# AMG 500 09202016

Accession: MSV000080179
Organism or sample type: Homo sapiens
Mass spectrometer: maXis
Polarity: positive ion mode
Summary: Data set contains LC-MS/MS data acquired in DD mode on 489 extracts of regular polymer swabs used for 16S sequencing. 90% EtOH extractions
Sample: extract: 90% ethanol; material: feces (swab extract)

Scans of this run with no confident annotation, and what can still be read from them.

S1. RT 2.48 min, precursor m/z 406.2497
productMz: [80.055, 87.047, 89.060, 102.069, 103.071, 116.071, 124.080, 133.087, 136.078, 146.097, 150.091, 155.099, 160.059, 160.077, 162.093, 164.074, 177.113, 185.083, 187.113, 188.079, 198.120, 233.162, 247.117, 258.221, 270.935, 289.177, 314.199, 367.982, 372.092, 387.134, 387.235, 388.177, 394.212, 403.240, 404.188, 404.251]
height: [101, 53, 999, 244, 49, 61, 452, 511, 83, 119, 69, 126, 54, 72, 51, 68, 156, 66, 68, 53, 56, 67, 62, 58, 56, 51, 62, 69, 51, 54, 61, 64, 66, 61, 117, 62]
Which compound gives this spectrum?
Fragments with one fitting formula: 146.097 C10H12N+, 133.087 C6H13O3+, 116.071 C5H10NO2+, 89.060 C4H9O2+. No confident formula. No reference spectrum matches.

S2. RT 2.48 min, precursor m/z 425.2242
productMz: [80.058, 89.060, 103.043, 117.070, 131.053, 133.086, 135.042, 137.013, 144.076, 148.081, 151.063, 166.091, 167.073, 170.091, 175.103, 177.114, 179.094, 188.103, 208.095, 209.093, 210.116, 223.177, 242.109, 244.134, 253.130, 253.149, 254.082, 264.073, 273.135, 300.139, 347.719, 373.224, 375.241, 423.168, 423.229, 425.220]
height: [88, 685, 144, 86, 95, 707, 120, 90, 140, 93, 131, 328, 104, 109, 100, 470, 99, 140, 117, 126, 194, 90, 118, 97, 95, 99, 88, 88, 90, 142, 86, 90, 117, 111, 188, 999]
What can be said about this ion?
Fragments with one fitting formula: 117.070 C9H9+, 89.060 C4H9O2+. No confident formula. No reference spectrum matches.

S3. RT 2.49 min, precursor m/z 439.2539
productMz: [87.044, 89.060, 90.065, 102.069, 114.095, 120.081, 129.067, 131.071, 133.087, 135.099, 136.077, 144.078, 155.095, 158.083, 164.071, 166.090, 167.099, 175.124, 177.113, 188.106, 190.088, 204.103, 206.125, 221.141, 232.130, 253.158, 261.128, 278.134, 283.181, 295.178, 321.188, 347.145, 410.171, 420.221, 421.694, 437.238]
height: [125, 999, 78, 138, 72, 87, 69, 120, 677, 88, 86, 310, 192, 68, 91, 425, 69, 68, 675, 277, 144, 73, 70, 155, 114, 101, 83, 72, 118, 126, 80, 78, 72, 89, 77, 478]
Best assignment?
Fragments with one fitting formula: 133.087 C6H13O3+, 131.071 C6H11O3+, 120.081 C8H10N+, 89.060 C4H9O2+. No confident formula. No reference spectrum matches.

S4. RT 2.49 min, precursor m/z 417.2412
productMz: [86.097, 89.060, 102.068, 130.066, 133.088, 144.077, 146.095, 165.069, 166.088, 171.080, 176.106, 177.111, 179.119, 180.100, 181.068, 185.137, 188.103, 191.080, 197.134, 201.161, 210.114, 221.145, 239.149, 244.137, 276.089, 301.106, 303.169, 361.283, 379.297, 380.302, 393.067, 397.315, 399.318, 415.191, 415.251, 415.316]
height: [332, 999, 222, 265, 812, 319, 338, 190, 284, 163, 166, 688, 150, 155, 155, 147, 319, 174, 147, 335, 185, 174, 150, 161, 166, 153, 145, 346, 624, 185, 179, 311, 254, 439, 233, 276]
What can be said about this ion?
Fragments with one fitting formula: 144.077 C5H10N3O2+, 130.066 C9H8N+, 89.060 C4H9O2+, 86.097 C5H12N+. No confident formula. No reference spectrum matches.

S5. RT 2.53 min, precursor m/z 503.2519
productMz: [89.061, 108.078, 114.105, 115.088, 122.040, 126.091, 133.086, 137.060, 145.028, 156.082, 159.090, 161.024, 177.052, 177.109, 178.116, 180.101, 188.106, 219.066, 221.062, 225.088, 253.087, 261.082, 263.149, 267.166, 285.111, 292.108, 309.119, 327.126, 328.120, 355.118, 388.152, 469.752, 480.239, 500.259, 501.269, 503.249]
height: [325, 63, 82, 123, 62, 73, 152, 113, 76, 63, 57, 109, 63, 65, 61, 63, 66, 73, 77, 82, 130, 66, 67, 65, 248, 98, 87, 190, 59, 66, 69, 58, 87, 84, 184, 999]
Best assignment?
Tentative composition C24H39O11+. This spectrum alone may not be enough to confirm it.

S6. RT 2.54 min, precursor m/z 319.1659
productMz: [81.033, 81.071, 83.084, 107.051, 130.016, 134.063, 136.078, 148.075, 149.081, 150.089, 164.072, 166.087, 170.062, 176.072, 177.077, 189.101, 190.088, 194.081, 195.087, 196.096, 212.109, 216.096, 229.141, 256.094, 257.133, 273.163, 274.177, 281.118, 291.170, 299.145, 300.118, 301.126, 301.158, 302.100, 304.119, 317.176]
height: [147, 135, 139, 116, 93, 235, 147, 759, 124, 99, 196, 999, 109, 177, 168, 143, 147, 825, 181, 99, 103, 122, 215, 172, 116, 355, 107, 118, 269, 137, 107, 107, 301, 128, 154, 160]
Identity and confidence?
C17H23N2O4+; most likely C17H22N2O4 as [M+H]+. No structure assigned.

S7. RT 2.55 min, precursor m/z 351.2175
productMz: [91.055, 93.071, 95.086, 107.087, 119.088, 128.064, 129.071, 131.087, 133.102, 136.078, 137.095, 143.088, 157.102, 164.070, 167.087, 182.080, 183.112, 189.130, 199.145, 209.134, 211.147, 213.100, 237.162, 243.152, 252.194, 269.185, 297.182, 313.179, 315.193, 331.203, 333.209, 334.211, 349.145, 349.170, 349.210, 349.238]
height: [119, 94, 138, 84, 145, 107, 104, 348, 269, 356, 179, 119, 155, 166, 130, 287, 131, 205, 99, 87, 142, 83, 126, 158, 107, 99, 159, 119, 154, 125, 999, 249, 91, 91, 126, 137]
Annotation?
Composition C20H31O5+; not identified further.

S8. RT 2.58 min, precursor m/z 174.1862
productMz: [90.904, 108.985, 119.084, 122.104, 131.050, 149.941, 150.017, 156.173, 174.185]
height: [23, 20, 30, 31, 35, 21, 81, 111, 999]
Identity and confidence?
Tentative composition C10H24NO+. A better scan would help confirm this.

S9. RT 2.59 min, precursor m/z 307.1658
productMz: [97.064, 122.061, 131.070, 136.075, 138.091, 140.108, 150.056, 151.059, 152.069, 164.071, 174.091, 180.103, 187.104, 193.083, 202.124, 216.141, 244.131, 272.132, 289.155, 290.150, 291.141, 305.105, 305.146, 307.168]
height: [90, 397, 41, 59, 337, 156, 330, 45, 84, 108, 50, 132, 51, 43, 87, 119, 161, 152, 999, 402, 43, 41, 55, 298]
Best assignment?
Tentative composition C16H23N2O4+. A better scan would help confirm this.
Annotated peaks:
122.061 = C7H8NO+
131.070 = C6H11O3+
136.075 = C8H10NO+
138.091 = C8H12NO+
140.108 = C8H14NO+
150.056 = C8H8NO2+
164.071 = C9H10NO2+
174.091 = C11H12NO+
180.103 = C10H14NO2+
202.124 = C13H16NO+
289.155 = C16H21N2O3+
307.168 = precursor

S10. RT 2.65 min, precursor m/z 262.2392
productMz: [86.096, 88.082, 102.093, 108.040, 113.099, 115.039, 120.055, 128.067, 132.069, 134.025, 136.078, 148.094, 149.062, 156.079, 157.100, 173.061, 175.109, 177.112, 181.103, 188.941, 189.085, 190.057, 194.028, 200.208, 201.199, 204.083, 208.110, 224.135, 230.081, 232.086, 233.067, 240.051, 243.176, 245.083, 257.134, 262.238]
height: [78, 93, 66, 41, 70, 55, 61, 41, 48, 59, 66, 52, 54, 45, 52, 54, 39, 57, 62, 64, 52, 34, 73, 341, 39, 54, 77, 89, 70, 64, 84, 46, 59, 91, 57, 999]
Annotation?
Tentative composition C14H32NO3+. A better scan would help confirm this.

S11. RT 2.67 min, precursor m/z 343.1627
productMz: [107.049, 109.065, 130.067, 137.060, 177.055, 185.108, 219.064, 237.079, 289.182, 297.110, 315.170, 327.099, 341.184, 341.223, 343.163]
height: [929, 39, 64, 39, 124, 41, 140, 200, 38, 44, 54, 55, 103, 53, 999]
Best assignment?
Tentative composition C17H24N2NaO4+. This ion alone may not settle the call.
Annotated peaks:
107.049 = C7H7O+
109.065 = C7H9O+
137.060 = C8H9O2+
177.055 = C10H9O3+
185.108 = C12H13N2+
219.064 = C10H12NaO4+
297.110 = C16H18NaO4+
315.170 = C16H24N2NaO3+
343.163 = precursor

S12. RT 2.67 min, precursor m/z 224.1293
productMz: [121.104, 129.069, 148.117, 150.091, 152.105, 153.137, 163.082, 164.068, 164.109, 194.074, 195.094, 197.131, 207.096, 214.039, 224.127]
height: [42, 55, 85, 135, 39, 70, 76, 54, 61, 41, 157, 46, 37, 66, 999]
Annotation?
Tentative composition C12H18NO3+. A better scan would help confirm this.

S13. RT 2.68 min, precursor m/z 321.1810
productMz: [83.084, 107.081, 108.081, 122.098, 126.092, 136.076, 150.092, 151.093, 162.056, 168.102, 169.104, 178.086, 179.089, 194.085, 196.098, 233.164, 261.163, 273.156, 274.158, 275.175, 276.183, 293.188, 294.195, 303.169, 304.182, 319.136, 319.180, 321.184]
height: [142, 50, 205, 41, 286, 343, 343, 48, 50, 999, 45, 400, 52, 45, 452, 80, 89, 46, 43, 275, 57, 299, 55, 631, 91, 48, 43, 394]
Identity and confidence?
C17H25N2O4+; most likely C17H24N2O4 as [M+H]+. No structure assigned.
Annotated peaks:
107.081 = C3H11N2O2+
108.081 = C7H10N+
122.098 = C8H12N+
126.092 = C7H12NO+
136.076 = C8H10NO+
150.092 = C9H12NO+
162.056 = C9H8NO2+
168.102 = C9H14NO2+
178.086 = C10H12NO2+
196.098 = C10H14NO3+
321.184 = precursor

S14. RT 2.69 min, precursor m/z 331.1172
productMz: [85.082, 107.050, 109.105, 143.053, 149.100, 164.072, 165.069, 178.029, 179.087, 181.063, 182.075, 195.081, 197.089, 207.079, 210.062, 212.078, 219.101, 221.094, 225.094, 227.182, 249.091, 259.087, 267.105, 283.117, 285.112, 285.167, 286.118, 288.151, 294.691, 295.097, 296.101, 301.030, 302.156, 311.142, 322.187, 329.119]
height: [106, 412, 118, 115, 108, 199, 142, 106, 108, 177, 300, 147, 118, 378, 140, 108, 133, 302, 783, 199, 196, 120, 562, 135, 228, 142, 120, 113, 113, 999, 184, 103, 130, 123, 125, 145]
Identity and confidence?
Tentative composition C18H19O6+. This ion alone may not settle the call.

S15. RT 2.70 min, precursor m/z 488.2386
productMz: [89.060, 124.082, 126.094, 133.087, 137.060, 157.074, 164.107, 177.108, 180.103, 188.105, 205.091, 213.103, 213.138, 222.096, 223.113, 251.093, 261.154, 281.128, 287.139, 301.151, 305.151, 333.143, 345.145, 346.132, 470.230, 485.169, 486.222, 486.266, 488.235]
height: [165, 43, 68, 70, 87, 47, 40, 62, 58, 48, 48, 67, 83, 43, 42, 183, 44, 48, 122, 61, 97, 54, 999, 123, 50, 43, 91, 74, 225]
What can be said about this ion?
Tentative composition C25H34N3O7+. A better scan would help confirm this.
Annotated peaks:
137.060 = C8H9O2+
164.107 = C10H14NO+
180.103 = C10H14NO2+
213.103 = C13H13N2O+
223.113 = C16H15O+
251.093 = C13H15O5+
287.139 = C16H19N2O3+
305.151 = C16H21N2O4+
345.145 = C18H21N2O5+
470.230 = C25H32N3O6+

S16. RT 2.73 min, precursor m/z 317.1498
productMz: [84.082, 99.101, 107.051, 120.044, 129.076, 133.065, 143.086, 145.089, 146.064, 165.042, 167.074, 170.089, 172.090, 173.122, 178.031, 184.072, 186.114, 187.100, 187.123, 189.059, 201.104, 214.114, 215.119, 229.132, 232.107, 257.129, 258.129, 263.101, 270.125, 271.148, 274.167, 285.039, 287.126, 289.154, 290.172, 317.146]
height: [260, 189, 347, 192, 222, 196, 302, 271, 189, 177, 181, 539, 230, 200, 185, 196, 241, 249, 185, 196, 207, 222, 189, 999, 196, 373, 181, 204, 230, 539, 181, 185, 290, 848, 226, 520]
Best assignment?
Neutral losses: CO to 289.154, C2H4O2 to 257.129. Fragments with one fitting formula: 143.086 C11H11+. No confident formula. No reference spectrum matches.
